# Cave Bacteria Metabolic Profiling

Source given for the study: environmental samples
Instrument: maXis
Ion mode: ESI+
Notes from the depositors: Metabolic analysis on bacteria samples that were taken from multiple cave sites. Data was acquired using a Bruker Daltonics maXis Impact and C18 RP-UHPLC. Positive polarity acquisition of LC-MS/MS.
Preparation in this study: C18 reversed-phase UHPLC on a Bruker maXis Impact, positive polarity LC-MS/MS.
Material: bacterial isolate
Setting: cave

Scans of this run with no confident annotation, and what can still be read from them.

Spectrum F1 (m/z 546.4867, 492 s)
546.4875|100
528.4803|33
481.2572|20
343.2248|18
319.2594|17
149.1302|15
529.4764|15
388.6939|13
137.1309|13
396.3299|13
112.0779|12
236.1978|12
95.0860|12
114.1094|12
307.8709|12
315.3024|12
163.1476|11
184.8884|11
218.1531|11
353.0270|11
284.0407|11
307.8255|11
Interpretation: Best ion formula, uncertain: C35H64NO3+. Some main peaks are unassigned, so the spectrum may be mixed.

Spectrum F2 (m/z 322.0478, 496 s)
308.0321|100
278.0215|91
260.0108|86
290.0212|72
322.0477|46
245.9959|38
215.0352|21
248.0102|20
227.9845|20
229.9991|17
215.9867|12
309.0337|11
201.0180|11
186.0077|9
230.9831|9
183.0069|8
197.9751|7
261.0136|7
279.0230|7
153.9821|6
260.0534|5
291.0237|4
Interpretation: Candidate ion formulas, none certain: C13H12N3O5S+ (90% of fragment height). Neutral losses: CH4O to 290.0212.

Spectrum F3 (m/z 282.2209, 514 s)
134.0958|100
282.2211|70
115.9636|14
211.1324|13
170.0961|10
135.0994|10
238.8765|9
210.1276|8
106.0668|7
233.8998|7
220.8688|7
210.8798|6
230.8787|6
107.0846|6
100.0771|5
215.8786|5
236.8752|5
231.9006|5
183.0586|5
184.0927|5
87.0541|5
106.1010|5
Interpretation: [M+H]+ of C20H27N; best candidate, uncertain: DBDPA, CC(C)(C)c1ccc(Nc2ccc(C(C)(C)C)cc2)cc1.
Ranked candidates for C20H27N [M+H]+: DBDPA, CC(C)(C)c1ccc(Nc2ccc(C(C)(C)C)cc2)cc1: 0.52; N-phenyl-4-(2,4,4-trimethylpentan-2-yl)aniline, CC(C)(C)CC(C)(C)c1ccc(Nc2ccccc2)cc1: 0.12; something else: 0.36

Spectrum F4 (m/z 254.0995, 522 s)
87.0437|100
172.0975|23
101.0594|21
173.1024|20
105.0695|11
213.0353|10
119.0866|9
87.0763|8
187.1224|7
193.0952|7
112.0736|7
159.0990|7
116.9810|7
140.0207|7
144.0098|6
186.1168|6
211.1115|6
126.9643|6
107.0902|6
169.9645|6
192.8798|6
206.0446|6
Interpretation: Best ion formula, uncertain: C10H17NNaO5+.
Ranked candidates for C10H17NO5 [M+Na]+: 2-[acetyl(2-acetyloxyethyl)amino]ethyl acetate, CC(=O)OCCN(CCOC(C)=O)C(C)=O: 0.38; something else: 0.62

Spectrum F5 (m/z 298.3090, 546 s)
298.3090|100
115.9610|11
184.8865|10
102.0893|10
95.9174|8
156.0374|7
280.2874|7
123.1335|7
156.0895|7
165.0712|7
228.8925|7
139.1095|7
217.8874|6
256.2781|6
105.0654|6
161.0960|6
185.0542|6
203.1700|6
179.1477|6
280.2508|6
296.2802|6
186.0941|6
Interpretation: Best ion formula, uncertain: C19H40NO+. A better scan would help confirm this.

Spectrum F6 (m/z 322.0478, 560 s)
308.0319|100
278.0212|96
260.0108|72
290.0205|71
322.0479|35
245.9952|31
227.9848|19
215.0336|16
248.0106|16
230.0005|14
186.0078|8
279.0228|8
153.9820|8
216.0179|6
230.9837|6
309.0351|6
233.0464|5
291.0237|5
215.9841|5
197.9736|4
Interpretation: Candidate ion formulas, none certain: C13H12N3O5S+ (95% of fragment height). Neutral losses: CH4O to 290.0205.

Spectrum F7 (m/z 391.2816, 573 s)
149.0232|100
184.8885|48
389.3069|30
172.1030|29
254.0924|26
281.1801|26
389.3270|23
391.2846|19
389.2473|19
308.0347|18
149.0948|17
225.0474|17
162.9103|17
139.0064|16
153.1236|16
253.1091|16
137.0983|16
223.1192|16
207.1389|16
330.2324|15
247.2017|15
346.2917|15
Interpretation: The ion is C24H39O4+. A better scan would help confirm this. Some main peaks are unassigned, so the spectrum may be mixed.

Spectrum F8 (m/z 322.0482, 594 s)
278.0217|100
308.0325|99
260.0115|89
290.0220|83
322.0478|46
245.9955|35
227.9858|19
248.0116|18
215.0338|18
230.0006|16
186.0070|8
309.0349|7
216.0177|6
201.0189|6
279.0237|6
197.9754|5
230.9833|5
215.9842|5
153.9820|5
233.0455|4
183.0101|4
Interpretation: Candidate ion formulas, none certain: C13H12N3O5S+ (92% of fragment height). Top candidate: [M+H]+ of C13H11N3O5S. Neutral losses: CH4O to 290.0220.

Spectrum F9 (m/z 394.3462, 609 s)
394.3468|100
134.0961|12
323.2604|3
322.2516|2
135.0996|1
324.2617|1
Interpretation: [M+H]+ of C28H43N, probably DODPA, CC(C)(C)CC(C)(C)c1ccc(Nc2ccc(C(C)(C)CC(C)(C)C)cc2)cc1. Class: Benzene and substituted derivatives.
Ranked candidates for C28H43N [M+H]+: DODPA, CC(C)(C)CC(C)(C)c1ccc(Nc2ccc(C(C)(C)CC(C)(C)C)cc2)cc1: 0.71; CCCCCC(C)(C)c1ccc(Nc2ccc(C(C)(C)CCCCC)cc2)cc1: 0.12; CCC(C)(C)C(C)(C)c1ccc(Nc2ccc(C(C)(C)C(C)(C)CC)cc2)cc1: 0.04; something else: 0.13

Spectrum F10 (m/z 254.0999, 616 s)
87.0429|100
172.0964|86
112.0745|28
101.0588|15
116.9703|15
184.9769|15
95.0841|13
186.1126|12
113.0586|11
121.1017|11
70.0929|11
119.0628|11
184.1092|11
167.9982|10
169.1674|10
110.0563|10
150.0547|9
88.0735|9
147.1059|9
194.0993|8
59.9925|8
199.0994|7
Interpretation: Best ion formula, uncertain: C10H17NNaO5+.
Ranked candidates for C10H17NO5 [M+Na]+: 2-[acetyl(2-acetyloxyethyl)amino]ethyl acetate, CC(=O)OCCN(CCOC(C)=O)C(C)=O: 0.38; something else: 0.62

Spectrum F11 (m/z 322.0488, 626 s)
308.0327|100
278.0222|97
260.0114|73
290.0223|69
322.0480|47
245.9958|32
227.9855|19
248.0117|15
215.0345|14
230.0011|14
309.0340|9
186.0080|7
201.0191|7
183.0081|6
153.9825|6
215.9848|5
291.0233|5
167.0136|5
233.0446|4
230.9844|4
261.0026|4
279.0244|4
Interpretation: Candidate ion formulas, none certain: C13H12N3O5S+ (91% of fragment height). Top candidate: [M+H]+ of C13H11N3O5S. Neutral losses: CH4O to 290.0223.

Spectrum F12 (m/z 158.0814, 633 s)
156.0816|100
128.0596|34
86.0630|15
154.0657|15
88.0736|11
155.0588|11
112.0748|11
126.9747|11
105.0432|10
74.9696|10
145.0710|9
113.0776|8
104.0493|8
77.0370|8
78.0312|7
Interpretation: Best ion formula, uncertain: C7H12NO3+. A better scan would help confirm this. Some main peaks are unassigned, so the spectrum may be mixed.

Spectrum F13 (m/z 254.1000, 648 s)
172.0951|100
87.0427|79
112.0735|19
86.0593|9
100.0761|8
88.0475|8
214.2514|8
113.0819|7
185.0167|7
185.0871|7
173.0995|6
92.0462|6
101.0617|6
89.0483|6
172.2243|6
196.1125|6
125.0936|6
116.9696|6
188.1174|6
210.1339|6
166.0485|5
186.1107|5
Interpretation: Likely formula C10H17NO5 ([M+Na]+, ion C10H17NNaO5+). A better scan would help confirm this.
Ranked candidates for C10H17NO5 [M+Na]+: 2-[acetyl(2-acetyloxyethyl)amino]ethyl acetate, CC(=O)OCCN(CCOC(C)=O)C(C)=O: 0.37; something else: 0.63

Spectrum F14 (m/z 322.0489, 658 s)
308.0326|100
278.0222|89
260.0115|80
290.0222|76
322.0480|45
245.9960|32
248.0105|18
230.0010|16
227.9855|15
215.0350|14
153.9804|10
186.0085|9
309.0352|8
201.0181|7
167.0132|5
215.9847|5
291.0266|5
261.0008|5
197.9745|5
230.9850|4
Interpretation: Candidate ion formulas, none certain: C13H12N3O5S+ (89% of fragment height). Top candidate: [M+H]+ of C13H11N3O5S. Neutral losses: CH4O to 290.0222.

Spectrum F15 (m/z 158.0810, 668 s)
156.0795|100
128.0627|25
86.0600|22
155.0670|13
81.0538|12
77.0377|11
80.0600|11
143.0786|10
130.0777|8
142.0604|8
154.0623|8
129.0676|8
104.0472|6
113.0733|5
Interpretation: Best ion formula, uncertain: C7H12NO3+. A better scan would help confirm this. Some main peaks are unassigned, so the spectrum may be mixed.

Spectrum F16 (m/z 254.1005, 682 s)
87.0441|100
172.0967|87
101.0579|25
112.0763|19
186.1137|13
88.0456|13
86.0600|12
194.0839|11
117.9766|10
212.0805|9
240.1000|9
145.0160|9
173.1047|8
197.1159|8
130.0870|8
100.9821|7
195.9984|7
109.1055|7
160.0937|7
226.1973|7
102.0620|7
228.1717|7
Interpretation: Likely formula C10H17NO5 ([M+Na]+, ion C10H17NNaO5+). Class: Carboxylic acids and derivatives. A better scan would help confirm this.
Ranked candidates for C10H17NO5 [M+Na]+: 2-[acetyl(2-acetyloxyethyl)amino]ethyl acetate, CC(=O)OCCN(CCOC(C)=O)C(C)=O: 0.37; something else: 0.63

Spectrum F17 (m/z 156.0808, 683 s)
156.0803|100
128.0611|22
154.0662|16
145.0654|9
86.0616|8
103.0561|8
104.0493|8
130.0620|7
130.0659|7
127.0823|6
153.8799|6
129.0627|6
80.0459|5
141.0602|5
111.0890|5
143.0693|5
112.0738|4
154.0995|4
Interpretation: Likely formula C11H9N ([M+H]+, ion C11H10N+).

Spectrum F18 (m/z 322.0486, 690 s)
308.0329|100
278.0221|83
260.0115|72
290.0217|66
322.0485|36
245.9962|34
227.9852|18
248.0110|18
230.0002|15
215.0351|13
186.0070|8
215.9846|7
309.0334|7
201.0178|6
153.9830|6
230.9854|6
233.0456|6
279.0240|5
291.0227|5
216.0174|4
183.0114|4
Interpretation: Candidate ion formulas, none certain: C13H12N3O5S+ (94% of fragment height). Top candidate: [M+H]+ of C13H11N3O5S. Neutral losses: CH4O to 290.0217.

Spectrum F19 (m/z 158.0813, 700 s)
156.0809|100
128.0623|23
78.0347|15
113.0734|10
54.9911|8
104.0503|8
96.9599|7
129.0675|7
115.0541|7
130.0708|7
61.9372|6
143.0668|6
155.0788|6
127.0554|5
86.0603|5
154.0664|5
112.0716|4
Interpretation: Best ion formula, uncertain: C7H12NO3+. A better scan would help confirm this. Some main peaks are unassigned, so the spectrum may be mixed.

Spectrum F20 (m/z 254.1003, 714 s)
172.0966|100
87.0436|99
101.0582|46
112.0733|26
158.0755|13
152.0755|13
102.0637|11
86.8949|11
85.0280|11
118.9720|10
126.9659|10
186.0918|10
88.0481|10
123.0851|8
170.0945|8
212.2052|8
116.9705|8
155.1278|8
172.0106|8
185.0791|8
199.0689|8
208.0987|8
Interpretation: Likely formula C10H17NO5 ([M+Na]+, ion C10H17NNaO5+). A better scan would help confirm this.
Ranked candidates for C10H17NO5 [M+Na]+: 2-[acetyl(2-acetyloxyethyl)amino]ethyl acetate, CC(=O)OCCN(CCOC(C)=O)C(C)=O: 0.37; something else: 0.63

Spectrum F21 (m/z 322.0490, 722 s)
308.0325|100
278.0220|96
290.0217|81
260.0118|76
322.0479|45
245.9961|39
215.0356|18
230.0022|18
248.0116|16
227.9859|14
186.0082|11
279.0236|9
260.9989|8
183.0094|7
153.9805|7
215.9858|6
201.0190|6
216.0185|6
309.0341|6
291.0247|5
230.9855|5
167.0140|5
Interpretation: Candidate ion formulas, none certain: C13H12N3O5S+ (91% of fragment height). Top candidate: [M+H]+ of C13H11N3O5S. Neutral losses: CH4O to 290.0217.

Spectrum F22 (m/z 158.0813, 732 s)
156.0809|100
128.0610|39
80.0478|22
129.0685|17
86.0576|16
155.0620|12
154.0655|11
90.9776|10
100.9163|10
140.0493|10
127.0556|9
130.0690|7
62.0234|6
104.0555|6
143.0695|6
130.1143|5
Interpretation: Best ion formula, uncertain: C7H12NO3+. A better scan would help confirm this. Some main peaks are unassigned, so the spectrum may be mixed.
